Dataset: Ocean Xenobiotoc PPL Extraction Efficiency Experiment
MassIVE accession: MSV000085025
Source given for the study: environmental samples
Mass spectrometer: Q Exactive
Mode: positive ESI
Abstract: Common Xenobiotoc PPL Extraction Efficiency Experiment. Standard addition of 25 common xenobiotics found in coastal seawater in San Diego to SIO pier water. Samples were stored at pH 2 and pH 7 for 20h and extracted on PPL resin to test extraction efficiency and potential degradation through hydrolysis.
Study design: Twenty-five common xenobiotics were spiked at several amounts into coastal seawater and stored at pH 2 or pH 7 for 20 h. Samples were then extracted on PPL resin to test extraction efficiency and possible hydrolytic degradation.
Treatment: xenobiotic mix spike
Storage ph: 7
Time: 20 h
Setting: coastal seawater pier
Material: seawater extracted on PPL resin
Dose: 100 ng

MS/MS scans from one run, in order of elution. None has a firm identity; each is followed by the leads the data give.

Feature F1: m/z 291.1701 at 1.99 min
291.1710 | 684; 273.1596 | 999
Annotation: Neutral losses: H2O to 273.1596. [M+H]+ of C16H22N2O3; a weak lead is Procaterol, CCC(NC(C)C)C(O)c1ccc(O)c2nc(O)ccc12 or something close to it.
Structure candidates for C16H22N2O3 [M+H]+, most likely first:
Procaterol, CCC(NC(C)C)C(O)c1ccc(O)c2nc(O)ccc12: 0.39
CC1CC23NC4CCN2C(=O)CCC32C(CC(=O)C42)C1O (in silico): 0.03
not listed: 0.58

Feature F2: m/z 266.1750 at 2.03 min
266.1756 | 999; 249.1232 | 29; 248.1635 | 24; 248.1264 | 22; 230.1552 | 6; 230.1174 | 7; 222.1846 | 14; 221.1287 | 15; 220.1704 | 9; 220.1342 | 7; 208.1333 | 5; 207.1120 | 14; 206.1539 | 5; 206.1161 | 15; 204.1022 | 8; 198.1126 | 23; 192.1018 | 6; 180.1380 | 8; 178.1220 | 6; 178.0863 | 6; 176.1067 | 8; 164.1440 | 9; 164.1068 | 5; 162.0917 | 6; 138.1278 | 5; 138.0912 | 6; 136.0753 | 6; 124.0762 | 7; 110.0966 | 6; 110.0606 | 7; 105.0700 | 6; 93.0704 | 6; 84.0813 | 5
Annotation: Neutral losses: 2 H2O to 230.1552, CH2O2 to 220.1704, C2H6O to 220.1342, C5H8 to 198.1126. Ion formula probably C15H24NO3+.

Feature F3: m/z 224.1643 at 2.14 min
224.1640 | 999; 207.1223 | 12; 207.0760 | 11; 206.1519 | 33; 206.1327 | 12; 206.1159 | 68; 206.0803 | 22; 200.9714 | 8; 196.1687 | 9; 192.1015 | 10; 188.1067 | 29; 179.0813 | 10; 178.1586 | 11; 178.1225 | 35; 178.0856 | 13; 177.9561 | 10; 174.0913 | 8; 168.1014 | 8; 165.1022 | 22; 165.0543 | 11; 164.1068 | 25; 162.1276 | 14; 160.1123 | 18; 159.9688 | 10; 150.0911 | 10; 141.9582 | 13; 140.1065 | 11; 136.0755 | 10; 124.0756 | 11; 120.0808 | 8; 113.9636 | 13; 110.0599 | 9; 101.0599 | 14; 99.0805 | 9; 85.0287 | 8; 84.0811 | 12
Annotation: Neutral losses: CH2O2 to 178.1586, C2H6O to 178.1225, C4H8 to 168.1014. Ion formula probably C13H22NO2+.

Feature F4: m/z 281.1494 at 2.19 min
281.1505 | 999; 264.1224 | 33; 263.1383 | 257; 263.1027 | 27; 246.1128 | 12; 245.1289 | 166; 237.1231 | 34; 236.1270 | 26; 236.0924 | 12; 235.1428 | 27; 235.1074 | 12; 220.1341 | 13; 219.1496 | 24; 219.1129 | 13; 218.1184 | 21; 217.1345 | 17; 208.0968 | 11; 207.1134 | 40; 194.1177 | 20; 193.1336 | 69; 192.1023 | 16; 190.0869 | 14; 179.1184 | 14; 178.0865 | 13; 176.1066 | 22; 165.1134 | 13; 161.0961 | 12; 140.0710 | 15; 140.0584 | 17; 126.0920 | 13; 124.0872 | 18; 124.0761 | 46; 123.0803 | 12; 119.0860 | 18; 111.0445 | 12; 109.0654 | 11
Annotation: Neutral losses: 2 H2O to 245.1289. Composition C14H21N2O4+; not identified further.

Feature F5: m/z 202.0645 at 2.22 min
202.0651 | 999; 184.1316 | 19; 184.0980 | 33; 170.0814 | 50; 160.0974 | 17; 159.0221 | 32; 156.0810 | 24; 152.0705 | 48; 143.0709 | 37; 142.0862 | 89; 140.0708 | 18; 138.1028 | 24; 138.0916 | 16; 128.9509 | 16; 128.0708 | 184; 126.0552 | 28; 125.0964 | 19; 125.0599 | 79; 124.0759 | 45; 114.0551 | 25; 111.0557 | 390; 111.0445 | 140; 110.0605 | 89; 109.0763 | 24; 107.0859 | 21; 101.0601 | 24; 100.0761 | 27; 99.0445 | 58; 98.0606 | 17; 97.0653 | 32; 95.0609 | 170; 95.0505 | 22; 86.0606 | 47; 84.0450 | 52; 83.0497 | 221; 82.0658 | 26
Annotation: Ion formula probably C7H12N3O2S+.

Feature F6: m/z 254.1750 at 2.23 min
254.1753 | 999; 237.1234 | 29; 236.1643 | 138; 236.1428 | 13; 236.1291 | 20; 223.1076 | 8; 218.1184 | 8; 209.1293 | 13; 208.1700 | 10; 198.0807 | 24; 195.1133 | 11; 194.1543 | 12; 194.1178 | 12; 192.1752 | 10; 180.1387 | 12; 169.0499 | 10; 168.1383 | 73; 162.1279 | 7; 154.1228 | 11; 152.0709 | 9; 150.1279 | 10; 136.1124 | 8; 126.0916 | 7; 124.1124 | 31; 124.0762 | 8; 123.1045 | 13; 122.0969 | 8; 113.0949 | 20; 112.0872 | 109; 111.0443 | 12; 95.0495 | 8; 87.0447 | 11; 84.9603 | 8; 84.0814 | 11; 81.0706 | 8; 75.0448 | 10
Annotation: Neutral losses: H2O to 236.1643. Ion formula probably C14H24NO3+.

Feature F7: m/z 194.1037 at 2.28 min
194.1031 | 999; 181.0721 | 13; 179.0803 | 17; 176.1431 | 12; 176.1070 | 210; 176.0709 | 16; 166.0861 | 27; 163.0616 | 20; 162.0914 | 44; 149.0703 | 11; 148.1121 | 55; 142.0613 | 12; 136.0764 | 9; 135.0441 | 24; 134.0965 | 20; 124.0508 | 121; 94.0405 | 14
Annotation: C8H12N5O+; most likely C8H11N5O as [M+H]+. No structure assigned.

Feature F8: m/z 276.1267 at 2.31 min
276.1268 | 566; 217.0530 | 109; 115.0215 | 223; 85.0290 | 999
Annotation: Neutral losses: C3H9N to 217.0530. Ion formula probably C12H22NO4S+.

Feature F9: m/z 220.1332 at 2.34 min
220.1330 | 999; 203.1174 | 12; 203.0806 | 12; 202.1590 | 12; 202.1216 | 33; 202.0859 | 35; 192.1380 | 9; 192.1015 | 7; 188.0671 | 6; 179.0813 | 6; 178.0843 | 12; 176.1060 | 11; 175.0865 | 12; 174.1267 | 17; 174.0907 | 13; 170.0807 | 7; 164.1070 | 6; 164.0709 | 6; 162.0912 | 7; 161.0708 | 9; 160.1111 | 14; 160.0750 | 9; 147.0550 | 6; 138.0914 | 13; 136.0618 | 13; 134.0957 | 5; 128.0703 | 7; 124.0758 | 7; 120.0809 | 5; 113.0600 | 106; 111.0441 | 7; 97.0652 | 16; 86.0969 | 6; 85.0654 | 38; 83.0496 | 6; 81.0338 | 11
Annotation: Neutral losses: C2H6O to 174.0907. Composition C13H18NO2+; not identified further. This scan alone may not settle the call.

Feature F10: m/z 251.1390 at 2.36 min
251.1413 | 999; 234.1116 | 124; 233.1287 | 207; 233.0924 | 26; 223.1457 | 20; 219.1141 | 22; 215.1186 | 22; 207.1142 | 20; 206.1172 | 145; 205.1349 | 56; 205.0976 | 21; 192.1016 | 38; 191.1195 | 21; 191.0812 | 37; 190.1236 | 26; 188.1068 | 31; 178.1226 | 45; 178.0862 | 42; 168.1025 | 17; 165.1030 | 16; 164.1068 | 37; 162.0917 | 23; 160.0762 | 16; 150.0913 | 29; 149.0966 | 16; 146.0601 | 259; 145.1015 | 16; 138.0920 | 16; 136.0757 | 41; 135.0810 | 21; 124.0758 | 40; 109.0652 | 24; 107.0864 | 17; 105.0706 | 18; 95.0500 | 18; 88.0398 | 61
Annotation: Neutral losses: H2O to 233.1287, CH3NO to 206.1172, CH2O2 to 205.1349. By mass alone: 150.0913 C9H12NO+, 146.0601 C9H8NO+, 136.0757 C8H10NO+, 135.0810 C9H11O+, 124.0758 C7H10NO+, 109.0652 C7H9O+, 105.0706 C8H9+, 88.0398 C3H6NO2+. Commonly read as 136.0757 (tyrosine immonium), though other structures fit.

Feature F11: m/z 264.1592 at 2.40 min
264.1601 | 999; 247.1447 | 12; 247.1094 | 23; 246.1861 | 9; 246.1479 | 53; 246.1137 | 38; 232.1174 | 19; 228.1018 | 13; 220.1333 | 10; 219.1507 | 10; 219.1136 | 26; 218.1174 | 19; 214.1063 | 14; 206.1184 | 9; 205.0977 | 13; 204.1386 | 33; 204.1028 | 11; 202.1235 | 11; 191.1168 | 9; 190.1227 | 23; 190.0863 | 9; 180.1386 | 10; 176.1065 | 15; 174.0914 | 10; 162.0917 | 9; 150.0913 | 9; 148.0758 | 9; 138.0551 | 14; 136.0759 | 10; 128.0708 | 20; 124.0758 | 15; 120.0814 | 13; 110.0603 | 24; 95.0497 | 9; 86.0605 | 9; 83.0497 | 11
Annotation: Neutral losses: C2H6O to 218.1174, C2H4O2 to 204.1386. C15H22NO3+; most likely C15H21NO3 as [M+H]+. No structure assigned.

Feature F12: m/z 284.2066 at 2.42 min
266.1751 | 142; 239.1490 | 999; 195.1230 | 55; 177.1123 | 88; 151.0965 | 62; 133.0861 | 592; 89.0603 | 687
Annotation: Neutral losses: C2H7N to 239.1490. [M+NH4]+ of C12H26O6; best candidate, uncertain: 3,6,9,12,15-Pentaoxaheptadecan-1-ol, CCOCCOCCOCCOCCOCCO. Class: Organooxygen compounds.
Structure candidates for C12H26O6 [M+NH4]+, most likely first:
3,6,9,12,15-Pentaoxaheptadecan-1-ol, CCOCCOCCOCCOCCOCCO: 0.54
not listed: 0.46

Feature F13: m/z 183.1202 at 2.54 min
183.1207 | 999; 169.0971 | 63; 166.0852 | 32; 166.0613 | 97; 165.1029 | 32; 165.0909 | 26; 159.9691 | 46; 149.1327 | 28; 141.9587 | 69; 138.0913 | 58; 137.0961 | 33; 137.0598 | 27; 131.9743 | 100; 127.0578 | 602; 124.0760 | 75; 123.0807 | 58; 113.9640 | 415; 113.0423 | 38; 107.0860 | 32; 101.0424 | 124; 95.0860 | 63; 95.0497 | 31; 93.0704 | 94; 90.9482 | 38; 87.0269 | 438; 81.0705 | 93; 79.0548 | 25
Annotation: Neutral losses: C4H8 to 127.0578. Ion formula probably C11H19S+.

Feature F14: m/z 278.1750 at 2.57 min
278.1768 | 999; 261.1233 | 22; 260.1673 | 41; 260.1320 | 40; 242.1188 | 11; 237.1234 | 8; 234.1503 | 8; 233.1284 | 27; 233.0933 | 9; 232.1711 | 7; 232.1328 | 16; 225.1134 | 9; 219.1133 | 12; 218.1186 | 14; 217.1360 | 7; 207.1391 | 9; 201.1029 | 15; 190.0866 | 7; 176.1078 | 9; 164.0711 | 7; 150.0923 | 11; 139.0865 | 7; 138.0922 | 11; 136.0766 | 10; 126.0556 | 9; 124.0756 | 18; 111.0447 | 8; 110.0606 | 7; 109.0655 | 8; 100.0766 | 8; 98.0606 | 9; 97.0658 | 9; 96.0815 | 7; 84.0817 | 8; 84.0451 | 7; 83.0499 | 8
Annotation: Neutral losses: CH2O2 to 232.1711, C2H6O to 232.1328. Composition C16H24NO3+; not identified further.

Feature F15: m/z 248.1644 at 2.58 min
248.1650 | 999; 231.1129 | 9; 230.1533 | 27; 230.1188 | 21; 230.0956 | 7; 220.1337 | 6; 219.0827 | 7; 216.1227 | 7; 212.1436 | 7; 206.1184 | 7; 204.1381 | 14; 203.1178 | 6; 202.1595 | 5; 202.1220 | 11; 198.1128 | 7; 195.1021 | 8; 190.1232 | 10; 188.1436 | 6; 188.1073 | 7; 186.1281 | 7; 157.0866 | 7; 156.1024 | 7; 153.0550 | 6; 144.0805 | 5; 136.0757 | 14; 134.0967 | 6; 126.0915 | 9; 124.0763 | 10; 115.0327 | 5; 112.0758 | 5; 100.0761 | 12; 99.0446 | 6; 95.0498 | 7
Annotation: Neutral losses: C2H4 to 220.1337, 2 H2O to 212.1436, C3H6 to 206.1184, C2H6O to 202.1220. Ion formula probably C15H22NO2+.

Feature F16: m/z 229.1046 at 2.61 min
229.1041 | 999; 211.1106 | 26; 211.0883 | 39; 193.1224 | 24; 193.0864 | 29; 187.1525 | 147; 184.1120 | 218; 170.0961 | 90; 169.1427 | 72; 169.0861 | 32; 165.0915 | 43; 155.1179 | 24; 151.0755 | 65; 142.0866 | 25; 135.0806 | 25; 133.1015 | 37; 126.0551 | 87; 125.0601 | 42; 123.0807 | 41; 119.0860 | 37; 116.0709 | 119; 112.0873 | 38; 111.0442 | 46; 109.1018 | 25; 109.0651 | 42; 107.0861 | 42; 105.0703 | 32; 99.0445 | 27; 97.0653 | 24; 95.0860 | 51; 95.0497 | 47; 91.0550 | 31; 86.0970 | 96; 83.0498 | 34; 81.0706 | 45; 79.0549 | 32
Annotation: By mass alone: 155.1179 C8H15N2O+, 119.0860 C9H11+, 112.0873 C5H10N3+, 105.0703 C8H9+, 79.0549 C6H7+.
